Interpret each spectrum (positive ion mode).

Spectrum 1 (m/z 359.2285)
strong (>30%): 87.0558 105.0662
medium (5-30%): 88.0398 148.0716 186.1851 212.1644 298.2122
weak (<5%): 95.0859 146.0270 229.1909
Tentative formulas, best first: C16H31N4O5+ 0.67. If right, neutral C16H30N4O5, [M+H]+. If C16H31N4O5+: assigned ions: 298.2122 C15H28N3O3+, 212.1644 C12H22NO2+, 186.1851 C11H24NO+, 148.0716 C4H10N3O3+, 105.0662 C3H9N2O2+, 95.0859 C7H11+, 88.0398 C3H6NO2+, 87.0558 C3H7N2O+. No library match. Retention 9.0 min.

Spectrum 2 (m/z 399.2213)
strong (>30%): 196.0329 [C5H7N3NaO4+] 226.1776 [C11H25NNaO2+] 252.1568 [C12H23NNaO3+] 269.1833 295.1625 399.2212 [C16H32N4NaO6+ (precursor)]
medium (5-30%): 87.0558 [C3H7N2O+] 127.0479 [C3H8N2NaO2+] 170.0536 [C4H9N3NaO3+]
weak (<5%): 153.0270 [C4H6N2NaO3+]
Ion formula probably C16H32N4NaO6+. Retention 9.0 min.

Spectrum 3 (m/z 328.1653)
strong (>30%): 86.0970 [C5H12N+] 127.0868 [C6H11N2O+] 197.0921 [C9H13N2O3+] 328.1649 [C18H22N3O3+ (precursor)]
medium (5-30%): 72.0815 [C4H10N+] 84.0814 [C5H10N+] 99.0921 [C5H11N2+] 121.0763 [C7H9N2+] 130.0652 [C9H8N+] 132.1020 [C6H14NO2+] 147.0917 [C9H11N2+] 155.0815 [C7H11N2O2+] 175.0867 [C10H11N2O+] 250.1338 [C16H16N3+ loss of C2H6O3] 264.1491 [C17H18N3+ loss of CH2O2 + H2O] 274.1336 [C18H16N3+ loss of 3 H2O] 292.1443 [C18H18N3O+ loss of 2 H2O] 310.1533
Likely formula C18H21N3O3 ([M+H]+, ion C18H22N3O3+). A better scan would help confirm this. Retention 9.0 min.

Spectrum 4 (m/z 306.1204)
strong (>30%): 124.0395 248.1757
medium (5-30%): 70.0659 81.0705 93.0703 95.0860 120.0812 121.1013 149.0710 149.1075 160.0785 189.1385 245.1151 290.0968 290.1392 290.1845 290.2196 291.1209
By mass alone: 149.1075 C9H13N2+, 124.0395 C6H6NO2+, 121.1013 C9H13+, 120.0812 C8H10N+, 95.0860 C7H11+, 93.0703 C7H9+. Formula: undetermined. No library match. Retention 9.0 min.

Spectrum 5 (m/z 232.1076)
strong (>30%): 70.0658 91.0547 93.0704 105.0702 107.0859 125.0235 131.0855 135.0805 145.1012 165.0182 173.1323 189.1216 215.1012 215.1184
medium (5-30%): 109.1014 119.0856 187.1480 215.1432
By mass alone: 135.0805 C9H11O+, 131.0855 C10H11+, 119.0856 C9H11+, 109.1014 C8H13+, 107.0859 C8H11+, 105.0702 C8H9+, 93.0704 C7H9+, 91.0547 C7H7+. Commonly read as 91.0547 (benzyl or tropylium), though other structures fit. Formula: undetermined. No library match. Retention 9.1 min.

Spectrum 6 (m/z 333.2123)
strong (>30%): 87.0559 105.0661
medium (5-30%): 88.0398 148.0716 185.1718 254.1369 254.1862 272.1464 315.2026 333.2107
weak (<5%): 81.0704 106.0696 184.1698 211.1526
Neutral losses: H2O to 315.2026. Tentative formulas, best first: C14H29N4O5+ 0.53. If right, neutral C14H28N4O5, [M+H]+. If C14H29N4O5+: fragments: 315.2026 C14H27N4O4+, 254.1862 C13H24N3O2+, 148.0716 C4H10N3O3+, 105.0661 C3H9N2O2+, 88.0398 C3H6NO2+, 87.0559 C3H7N2O+. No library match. Retention 9.1 min.

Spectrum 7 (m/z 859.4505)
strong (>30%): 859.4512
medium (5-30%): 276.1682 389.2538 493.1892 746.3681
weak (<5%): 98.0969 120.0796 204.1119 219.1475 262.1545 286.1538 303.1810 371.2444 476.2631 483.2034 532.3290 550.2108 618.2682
By mass alone: 98.0969 C6H12N+. Formula: undetermined. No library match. Retention 9.1 min.

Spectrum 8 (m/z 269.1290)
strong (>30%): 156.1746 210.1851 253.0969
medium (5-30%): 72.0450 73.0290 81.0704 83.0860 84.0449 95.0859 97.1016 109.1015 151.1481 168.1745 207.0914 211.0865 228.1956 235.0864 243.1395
By mass alone: 151.1481 C11H19+, 109.1015 C8H13+, 97.1016 C7H13+, 95.0859 C7H11+, 84.0449 C4H6NO+, 83.0860 C6H11+, 81.0704 C6H9+. Commonly read as 84.0449 (glutamate or glutamine fragment), though other structures fit. Formula: undetermined. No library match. Retention 9.1 min.

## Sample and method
Organism: Streptomyces scabies
Acquired on: Q Exactive
Medium: MYM
Genotype: wild type
Extract: methanol
Study: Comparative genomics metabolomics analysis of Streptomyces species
